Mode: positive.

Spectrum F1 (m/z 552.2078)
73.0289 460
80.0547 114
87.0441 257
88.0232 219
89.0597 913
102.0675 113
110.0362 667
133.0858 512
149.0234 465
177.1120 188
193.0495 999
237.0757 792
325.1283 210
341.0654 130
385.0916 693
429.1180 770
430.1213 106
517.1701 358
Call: Ion C26H34NO12+, likely [M+NH4]+ of C26H30O12; structure open. Estimated probability 0.78. The spectrum may be mixed. tR 11.6 min. Collision energy 30.
Annotated peaks: 73.0289 C3H5O2+; 87.0441 C4H7O2+; 89.0597 C4H9O2+; 110.0362 C6H6O2+•; 149.0234 C8H5O3+; 177.1120 C8H17O4+; 193.0495 C10H9O4+; 237.0757 C12H13O5+; 325.1283 C16H21O7+; 517.1701 C26H29O11+ (loss of H2O + NH3)

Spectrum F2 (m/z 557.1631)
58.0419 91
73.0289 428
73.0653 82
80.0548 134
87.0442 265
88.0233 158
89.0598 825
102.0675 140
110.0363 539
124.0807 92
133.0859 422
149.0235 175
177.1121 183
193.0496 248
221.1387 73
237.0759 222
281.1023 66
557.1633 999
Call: Ion C26H30NaO12+, likely [M+Na]+ of C26H30O12; structure open. Another ion of the same compound would help confirm this. Estimated probability 0.72. The spectrum may be mixed. tR 11.6 min. Collision energy 30.
Annotated peaks: 73.0289 C3H5O2+; 73.0653 C4H9O+; 87.0442 C4H7O2+; 89.0598 C4H9O2+; 110.0363 C6H6O2+•; 149.0235 C8H5O3+; 177.1121 C8H17O4+; 193.0496 C10H9O4+; 221.1387 C10H21O5+; 237.0759 C12H13O5+; 281.1023 C14H17O6+; 557.1633 C26H30NaO12+ (precursor)

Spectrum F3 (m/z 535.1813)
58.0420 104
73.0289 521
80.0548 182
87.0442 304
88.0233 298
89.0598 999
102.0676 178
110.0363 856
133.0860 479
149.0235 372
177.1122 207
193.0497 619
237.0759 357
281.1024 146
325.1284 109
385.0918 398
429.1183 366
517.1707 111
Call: Ion C26H31O12+, likely [M+H]+ of C26H30O12; structure open. Estimated probability 0.78. The spectrum may be mixed. tR 11.6 min. Collision energy 30.
Structure candidates for C26H30O12 [M+H]+, most likely first: O=C(O)c1ccccc1C(=O)OCCOCCOCCOCCOCCOC(=O)c1ccccc1C(=O)O: 16%; something else: 84%
Annotated peaks: 73.0289 C3H5O2+; 87.0442 C4H7O2+; 89.0598 C4H9O2+; 110.0363 C6H6O2+•; 149.0235 C8H5O3+; 177.1122 C8H17O4+; 193.0497 C10H9O4+; 237.0759 C12H13O5+; 281.1024 C14H17O6+; 325.1284 C16H21O7+; 385.0918 C20H17O8+; 429.1183 C22H21O9+; 517.1707 C26H29O11+ (loss of H2O)

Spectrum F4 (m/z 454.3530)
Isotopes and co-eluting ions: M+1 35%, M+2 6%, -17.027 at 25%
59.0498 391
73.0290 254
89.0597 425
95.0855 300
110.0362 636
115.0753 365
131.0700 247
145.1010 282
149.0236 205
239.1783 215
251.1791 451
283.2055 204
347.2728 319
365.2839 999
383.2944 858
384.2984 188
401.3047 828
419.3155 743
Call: Ion C26H48NO5+, likely [M+NH4]+ of C26H44O5; structure open. Likely class: Steroids and steroid derivatives. Estimated probability 0.77. tR 11.6 min. Collision energy 30.
Annotated peaks: 59.0498 C3H7O+; 73.0290 C3H5O2+; 95.0855 C7H11+; 110.0362 C6H6O2+•; 115.0753 C6H11O2+; 131.0700 C6H11O3+; 145.1010 C11H13+; 149.0236 C8H5O3+; 365.2839 C26H37O+ (loss of H11NO4); 383.2944 C26H39O2+ (loss of H9NO3); 401.3047 C26H41O3+ (loss of 2 H2O + NH3); 419.3155 C26H43O4+ (loss of H2O + NH3)

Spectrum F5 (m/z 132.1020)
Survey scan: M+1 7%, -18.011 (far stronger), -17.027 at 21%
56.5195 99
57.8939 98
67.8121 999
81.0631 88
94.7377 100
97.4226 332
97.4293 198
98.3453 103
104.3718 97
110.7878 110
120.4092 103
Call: Best ion formula, uncertain: C6H14NO2+. A better scan would help confirm this. Some main peaks are unassigned, so the spectrum may be mixed. tR 11.6 min. Collision energy 30.

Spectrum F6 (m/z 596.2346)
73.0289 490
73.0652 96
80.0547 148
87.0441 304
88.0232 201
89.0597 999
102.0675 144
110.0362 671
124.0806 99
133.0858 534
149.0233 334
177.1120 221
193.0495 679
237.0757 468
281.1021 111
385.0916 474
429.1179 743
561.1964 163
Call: Best ion formula, uncertain: C28H38NO13+. Estimated probability 0.50. The spectrum may be mixed. tR 11.6 min. Collision energy 30.
Annotated peaks: 73.0289 C3H5O2+; 73.0652 C4H9O+; 87.0441 C4H7O2+; 89.0597 C4H9O2+; 110.0362 C6H6O2+•; 149.0233 C8H5O3+; 177.1120 C8H17O4+; 193.0495 C10H9O4+; 237.0757 C12H13O5+; 281.1021 C14H17O6+; 561.1964 C28H33O12+ (loss of H2O + NH3)

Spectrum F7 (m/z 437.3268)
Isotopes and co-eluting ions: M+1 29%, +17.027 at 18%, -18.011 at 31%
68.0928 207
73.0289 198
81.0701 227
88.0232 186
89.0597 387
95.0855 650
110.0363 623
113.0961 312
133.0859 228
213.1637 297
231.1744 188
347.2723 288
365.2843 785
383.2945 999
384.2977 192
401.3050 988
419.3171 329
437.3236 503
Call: Neutral losses: H2O to 419.3171, 2 H2O to 401.3050, 3 H2O to 383.2945. By mass alone: 113.0961 C7H13O+, 95.0855 C7H11+, 89.0597 C4H9O2+, 81.0701 C6H9+, 73.0289 C3H5O2+. Often a marker: 89.0597 (polyethylene glycol unit); isomers are possible. No confident formula. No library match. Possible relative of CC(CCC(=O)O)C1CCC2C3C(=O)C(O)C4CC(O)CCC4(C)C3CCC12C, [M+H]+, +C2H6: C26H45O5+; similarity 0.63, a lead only. tR 11.6 min. Collision energy 30.

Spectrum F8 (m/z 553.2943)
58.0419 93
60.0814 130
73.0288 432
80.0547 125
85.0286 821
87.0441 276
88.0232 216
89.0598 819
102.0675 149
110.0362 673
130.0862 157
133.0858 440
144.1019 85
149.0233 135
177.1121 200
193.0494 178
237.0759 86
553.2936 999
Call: Best ion formula, uncertain: C28H45N2O7S+. Another ion of the same compound would help confirm this. Estimated probability 0.52. The spectrum may be mixed. tR 11.6 min. Collision energy 30.
Annotated peaks: 60.0814 C3H10N+; 73.0288 C3H5O2+; 85.0286 C4H5O2+; 87.0441 C4H7O2+; 110.0362 C6H6O2+•; 130.0862 C6H12NO2+; 144.1019 C7H14NO2+; 149.0233 C8H5O3+; 193.0494 C10H9O4+; 237.0759 C12H13O5+; 553.2936 C28H45N2O7S+ (precursor)

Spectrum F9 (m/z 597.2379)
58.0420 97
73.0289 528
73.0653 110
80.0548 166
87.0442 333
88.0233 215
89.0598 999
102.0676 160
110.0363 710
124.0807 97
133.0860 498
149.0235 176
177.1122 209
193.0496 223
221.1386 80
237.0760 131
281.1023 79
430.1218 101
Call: By mass alone: 89.0598 C4H9O2+, 87.0442 C4H7O2+, 73.0653 C4H9O+, 73.0289 C3H5O2+. Often a marker: 89.0598 (polyethylene glycol unit); isomers are possible. No confident formula. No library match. The spectrum may be mixed. tR 11.6 min. Collision energy 30.

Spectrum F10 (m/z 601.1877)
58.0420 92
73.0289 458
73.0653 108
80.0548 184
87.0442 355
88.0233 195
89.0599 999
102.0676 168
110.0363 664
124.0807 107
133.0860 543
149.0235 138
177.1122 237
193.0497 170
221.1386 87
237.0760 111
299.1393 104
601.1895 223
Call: Best ion formula, uncertain: C28H34NaO13+. Another ion of the same compound would help confirm this. Estimated probability 0.62. The spectrum may be mixed. tR 11.7 min. Collision energy 30.
Annotated peaks: 73.0289 C3H5O2+; 73.0653 C4H9O+; 87.0442 C4H7O2+; 89.0599 C4H9O2+; 110.0363 C6H6O2+•; 149.0235 C8H5O3+; 177.1122 C8H17O4+; 193.0497 C10H9O4+; 221.1386 C10H21O5+; 237.0760 C12H13O5+; 601.1895 C28H34NaO13+ (precursor)

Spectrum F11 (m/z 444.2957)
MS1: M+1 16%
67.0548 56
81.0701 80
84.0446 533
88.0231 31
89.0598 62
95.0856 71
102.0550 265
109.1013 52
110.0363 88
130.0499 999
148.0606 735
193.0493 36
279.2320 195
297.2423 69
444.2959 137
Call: Tentatively 2-(17-carboxyheptadecanoylamino)pentanedioic acid, O=C(O)CCCCCCCCCCCCCCCCC(=O)NC(CCC(=O)O)C(=O)O or a related isomer (C23H41NO7, [M+H]+). Likely class: Carboxylic acids and derivatives. Estimated probability 0.52. tR 11.7 min. Collision energy 30.
Structure candidates for C23H41NO7 [M+H]+, most likely first: 2-(17-carboxyheptadecanoylamino)pentanedioic acid, O=C(O)CCCCCCCCCCCCCCCCC(=O)NC(CCC(=O)O)C(=O)O: 17%; O=C(O)CCC(NC(=O)CCCCCCCC1OC1CCCCCCCCO)C(=O)O (in silico): 5%; CCCCCCC(O)CC1OC1CCCCCCCC(=O)NC(CCC(=O)O)C(=O)O (in silico): 4%; something else: 74%
Annotated peaks: 67.0548 C5H7+; 81.0701 C6H9+; 84.0446 C4H6NO+; 89.0598 C4H9O2+; 95.0856 C7H11+; 102.0550 C4H8NO2+; 109.1013 C8H13+; 130.0499 C5H8NO3+; 148.0606 C5H10NO4+; 279.2320 C18H31O2+; 297.2423 C18H33O3+; 444.2959 C23H42NO7+ (precursor)

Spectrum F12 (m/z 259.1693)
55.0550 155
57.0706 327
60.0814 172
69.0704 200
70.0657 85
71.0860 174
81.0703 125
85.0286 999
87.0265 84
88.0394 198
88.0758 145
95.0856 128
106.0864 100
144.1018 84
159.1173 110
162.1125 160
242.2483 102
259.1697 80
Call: Best ion formula, uncertain: C17H23O2+. The call may need more than this one scan. Estimated probability 0.77. tR 11.7 min. Collision energy 30.
Annotated peaks: 55.0550 C4H7+; 57.0706 C4H9+; 69.0704 C5H9+; 71.0860 C5H11+; 81.0703 C6H9+; 85.0286 C4H5O2+; 95.0856 C7H11+; 159.1173 C12H15+; 259.1697 C17H23O2+ (precursor)

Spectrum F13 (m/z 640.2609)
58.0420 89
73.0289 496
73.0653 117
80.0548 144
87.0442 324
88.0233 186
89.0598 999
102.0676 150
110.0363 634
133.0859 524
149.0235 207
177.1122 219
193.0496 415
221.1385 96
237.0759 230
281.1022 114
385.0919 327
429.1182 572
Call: By mass alone: 89.0598 C4H9O2+, 87.0442 C4H7O2+, 73.0653 C4H9O+, 73.0289 C3H5O2+. Often a marker: 89.0598 (polyethylene glycol unit); isomers are possible. No confident formula. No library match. The spectrum may be mixed. tR 11.7 min. Collision energy 30.

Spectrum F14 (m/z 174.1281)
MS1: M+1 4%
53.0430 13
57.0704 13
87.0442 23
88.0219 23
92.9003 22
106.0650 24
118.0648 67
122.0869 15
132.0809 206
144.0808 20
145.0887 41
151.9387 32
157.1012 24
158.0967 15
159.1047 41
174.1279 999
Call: [M+H]+ of C12H15N; probably 2,2,4-Trimethyl-1,2-dihydroquinoline, CC1=CC(C)(C)Nc2ccccc21 or a near isomer. Likely class: Quinolines and derivatives. Estimated probability 0.71. tR 11.7 min. Collision energy 30.
Structure candidates for C12H15N [M+H]+, most likely first: 2,2,4-Trimethyl-1,2-dihydroquinoline, CC1=CC(C)(C)Nc2ccccc21: 42%; something else: 58%
Annotated peaks: 57.0704 C4H9+; 106.0650 C7H8N+ (loss of C5H8); 118.0648 C8H8N+ (loss of C4H8); 132.0809 C9H10N+ (loss of C3H6); 144.0808 C10H10N+ (loss of C2H6); 145.0887 C10H11N+•; 157.1012 C12H13+ (loss of NH3); 158.0967 C11H12N+ (loss of CH4); 159.1047 C11H13N+•; 174.1279 C12H16N+ (precursor)

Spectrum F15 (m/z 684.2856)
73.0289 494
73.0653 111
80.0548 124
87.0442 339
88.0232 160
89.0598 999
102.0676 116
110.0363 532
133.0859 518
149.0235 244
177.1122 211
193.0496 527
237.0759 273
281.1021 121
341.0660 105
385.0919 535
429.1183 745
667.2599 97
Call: Best ion formula, uncertain: C32H46NO15+. Estimated probability 0.68. The spectrum may be mixed. tR 11.7 min. Collision energy 30.
Annotated peaks: 73.0289 C3H5O2+; 73.0653 C4H9O+; 87.0442 C4H7O2+; 89.0598 C4H9O2+; 110.0363 C6H6O2+•; 149.0235 C8H5O3+; 177.1122 C8H17O4+; 193.0496 C10H9O4+; 237.0759 C12H13O5+; 281.1021 C14H17O6+; 341.0660 C18H13O7+; 667.2599 C32H43O15+ (loss of NH3)

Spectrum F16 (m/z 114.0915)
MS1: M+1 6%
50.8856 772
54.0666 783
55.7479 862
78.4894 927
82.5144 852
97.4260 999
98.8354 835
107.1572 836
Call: Best ion formula, uncertain: C6H12NO+. A better scan would help confirm this. Some main peaks are unassigned, so the spectrum may be mixed. tR 11.7 min. Collision energy 30.

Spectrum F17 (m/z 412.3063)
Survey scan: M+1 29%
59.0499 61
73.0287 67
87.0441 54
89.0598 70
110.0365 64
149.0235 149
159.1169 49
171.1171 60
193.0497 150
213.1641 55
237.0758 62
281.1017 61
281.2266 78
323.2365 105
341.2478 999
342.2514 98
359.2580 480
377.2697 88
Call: [M+NH4]+ of C23H38O5; probably Norcholic acid, CC(CC(=O)O)C1CCC2C3C(O)CC4CC(O)CCC4(C)C3CC(O)C12C or a near isomer. Likely class: Steroids and steroid derivatives. Estimated probability 0.75. tR 11.7 min. Collision energy 30.
Structure candidates for C23H38O5 [M+NH4]+, most likely first: Norcholic acid, CC(CC(=O)O)C1CCC2C3C(O)CC4CC(O)CCC4(C)C3CC(O)C12C: 28%; CC(CCC(=O)O)C1CCC2C1C(O)CC1C2C(O)CC2CC(O)CCC21C: 7%; CC(CCC(=O)O)C1CCC2C3C(O)CC4CC(O)CCC4C3CC(O)C12C: 5%; Noravicholic acid, CC(CC(=O)O)C1C(O)CC2C3C(O)CC4CC(O)CCC4(C)C3CCC21C: 3%; something else: 57%
Annotated peaks: 59.0499 C3H7O+; 73.0287 C3H5O2+; 87.0441 C4H7O2+; 149.0235 C8H5O3+; 159.1169 C12H15+; 171.1171 C13H15+; 193.0497 C10H9O4+; 213.1641 C16H21+; 281.2266 C21H29+; 323.2365 C23H31O+ (loss of H11NO4); 341.2478 C23H33O2+ (loss of H9NO3); 359.2580 C23H35O3+ (loss of 2 H2O + NH3); 377.2697 C23H37O4+ (loss of H2O + NH3)

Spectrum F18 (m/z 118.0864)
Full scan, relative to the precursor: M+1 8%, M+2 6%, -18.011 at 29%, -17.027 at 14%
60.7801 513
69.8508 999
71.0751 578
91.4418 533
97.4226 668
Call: Best ion formula, uncertain: C5H12NO2+. A better scan would help confirm this. Some main peaks are unassigned, so the spectrum may be mixed. tR 11.7 min. Collision energy 30.

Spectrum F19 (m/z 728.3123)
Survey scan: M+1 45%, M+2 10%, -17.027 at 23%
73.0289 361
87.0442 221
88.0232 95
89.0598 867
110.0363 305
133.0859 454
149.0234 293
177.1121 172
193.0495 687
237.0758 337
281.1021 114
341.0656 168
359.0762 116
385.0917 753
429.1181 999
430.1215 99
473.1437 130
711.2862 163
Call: Ion C34H50NO16+, likely [M+NH4]+ of C34H46O16; structure open. Estimated probability 0.85. tR 11.7 min. Collision energy 30.
Structure candidates for C34H46O16 [M+NH4]+, most likely first: O=C(OCCOCCOCCOCCO)c1ccc(C(=O)OCCOC(=O)c2ccc(C(=O)OCCOCCOCCOCCO)cc2)cc1 (in silico): 12%; O=C(OCCOCCOCCOCCO)c1cccc(C(=O)OCCOC(=O)c2cccc(C(=O)OCCOCCOCCOCCO)c2)c1 (in silico): 3%; something else: 85%
Annotated peaks: 73.0289 C3H5O2+; 87.0442 C4H7O2+; 89.0598 C4H9O2+; 110.0363 C6H6O2+•; 149.0234 C8H5O3+; 177.1121 C8H17O4+; 193.0495 C10H9O4+; 237.0758 C12H13O5+; 281.1021 C14H17O6+; 341.0656 C18H13O7+; 359.0762 C18H15O8+; 385.0917 C20H17O8+; 711.2862 C34H47O16+ (loss of NH3)

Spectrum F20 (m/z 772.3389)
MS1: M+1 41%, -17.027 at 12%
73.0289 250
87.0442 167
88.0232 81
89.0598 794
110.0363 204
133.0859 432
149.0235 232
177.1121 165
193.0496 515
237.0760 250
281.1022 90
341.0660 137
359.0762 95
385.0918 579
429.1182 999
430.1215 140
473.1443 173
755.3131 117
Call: Ion C36H54NO17+, likely [M+NH4]+ of C36H50O17; structure open. Estimated probability 0.77. tR 11.7 min. Collision energy 30.
Annotated peaks: 73.0289 C3H5O2+; 87.0442 C4H7O2+; 89.0598 C4H9O2+; 110.0363 C6H6O2+•; 149.0235 C8H5O3+; 177.1121 C8H17O4+; 193.0496 C10H9O4+; 237.0760 C12H13O5+; 281.1022 C14H17O6+; 341.0660 C18H13O7+; 359.0762 C18H15O8+; 385.0918 C20H17O8+; 755.3131 C36H51O17+ (loss of NH3)

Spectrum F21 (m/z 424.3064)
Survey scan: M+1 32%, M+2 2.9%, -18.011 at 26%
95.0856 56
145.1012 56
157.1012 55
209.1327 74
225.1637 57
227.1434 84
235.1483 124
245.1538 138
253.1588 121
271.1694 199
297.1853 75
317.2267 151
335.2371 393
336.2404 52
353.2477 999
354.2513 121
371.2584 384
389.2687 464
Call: Tentatively 7-Ketodeoxycholic acid, CC(CCC(=O)O)C1CCC2C3C(=O)CC4CC(O)CCC4(C)C3CC(O)C12C (C24H38O5, [M+NH4]+). Likely class: Steroids and steroid derivatives. Estimated probability 0.67. tR 11.8 min. Collision energy 30.
Structure candidates for C24H38O5 [M+NH4]+, most likely first: 7-Ketodeoxycholic acid, CC(CCC(=O)O)C1CCC2C3C(=O)CC4CC(O)CCC4(C)C3CC(O)C12C: 67%; something else: 33%
Annotated peaks: 95.0856 C7H11+; 145.1012 C11H13+; 157.1012 C12H13+; 209.1327 C16H17+; 225.1637 C17H21+; 227.1434 C16H19O+; 335.2371 C24H31O+ (loss of H11NO4); 353.2477 C24H33O2+ (loss of H9NO3); 371.2584 C24H35O3+ (loss of 2 H2O + NH3); 389.2687 C24H37O4+ (loss of H2O + NH3)

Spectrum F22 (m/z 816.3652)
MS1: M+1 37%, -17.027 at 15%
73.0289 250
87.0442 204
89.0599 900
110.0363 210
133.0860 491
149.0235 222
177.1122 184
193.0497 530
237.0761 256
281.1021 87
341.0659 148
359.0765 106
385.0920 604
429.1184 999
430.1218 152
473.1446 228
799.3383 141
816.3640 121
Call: Ion C38H58NO18+, likely [M+NH4]+ of C38H54O18; structure open. Estimated probability 0.77. tR 11.8 min. Collision energy 30.
Annotated peaks: 73.0289 C3H5O2+; 87.0442 C4H7O2+; 89.0599 C4H9O2+; 110.0363 C6H6O2+•; 149.0235 C8H5O3+; 177.1122 C8H17O4+; 193.0497 C10H9O4+; 237.0761 C12H13O5+; 281.1021 C14H17O6+; 341.0659 C18H13O7+; 359.0765 C18H15O8+; 385.0920 C20H17O8+; 429.1184 C22H21O9+; 799.3383 C38H55O18+ (loss of NH3); 816.3640 C38H58NO18+ (precursor)

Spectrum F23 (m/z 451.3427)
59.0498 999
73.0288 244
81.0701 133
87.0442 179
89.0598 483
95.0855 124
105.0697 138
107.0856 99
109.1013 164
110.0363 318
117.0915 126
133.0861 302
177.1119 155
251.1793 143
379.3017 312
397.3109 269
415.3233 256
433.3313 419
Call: Best ion formula, uncertain: C27H47O5+. Estimated probability 0.53. The spectrum may be mixed. tR 11.8 min. Collision energy 30.
Annotated peaks: 59.0498 C3H7O+; 73.0288 C3H5O2+; 81.0701 C6H9+; 87.0442 C4H7O2+; 95.0855 C7H11+; 105.0697 C8H9+; 107.0856 C8H11+; 109.1013 C8H13+; 110.0363 C6H6O2+•; 117.0915 C6H13O2+; 397.3109 C27H41O2+ (loss of 3 H2O); 433.3313 C27H45O4+ (loss of H2O)

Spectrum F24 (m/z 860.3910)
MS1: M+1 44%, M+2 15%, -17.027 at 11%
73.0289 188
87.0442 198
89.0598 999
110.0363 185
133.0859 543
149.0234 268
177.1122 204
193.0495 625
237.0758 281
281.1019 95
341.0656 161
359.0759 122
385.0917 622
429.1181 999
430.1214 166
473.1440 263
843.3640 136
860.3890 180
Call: Ion C40H62NO19+, likely [M+NH4]+ of C40H58O19; structure open. Estimated probability 0.75. tR 11.8 min. Collision energy 30.
Annotated peaks: 73.0289 C3H5O2+; 87.0442 C4H7O2+; 89.0598 C4H9O2+; 110.0363 C6H6O2+•; 149.0234 C8H5O3+; 177.1122 C8H17O4+; 193.0495 C10H9O4+; 237.0758 C12H13O5+; 281.1019 C14H17O6+; 341.0656 C18H13O7+; 359.0759 C18H15O8+; 385.0917 C20H17O8+; 429.1181 C22H21O9+; 473.1440 C24H25O10+; 843.3640 C40H59O19+ (loss of NH3); 860.3890 C40H62NO19+ (precursor)

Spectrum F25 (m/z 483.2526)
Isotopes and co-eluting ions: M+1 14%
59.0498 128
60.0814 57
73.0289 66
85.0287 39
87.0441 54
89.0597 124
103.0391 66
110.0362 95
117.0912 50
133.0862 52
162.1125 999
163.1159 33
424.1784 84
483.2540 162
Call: By mass alone: 162.1125 C7H16NO3+, 103.0391 C4H7O3+, 89.0597 C4H9O2+, 87.0441 C4H7O2+, 73.0289 C3H5O2+, 60.0814 C3H10N+, 59.0498 C3H7O+. Formula candidates: C24H39N2O6S+, score 0.23. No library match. tR 11.8 min. Collision energy 30.

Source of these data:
Instrument: Thermo Scientific Q Exactive Plus
MassIVE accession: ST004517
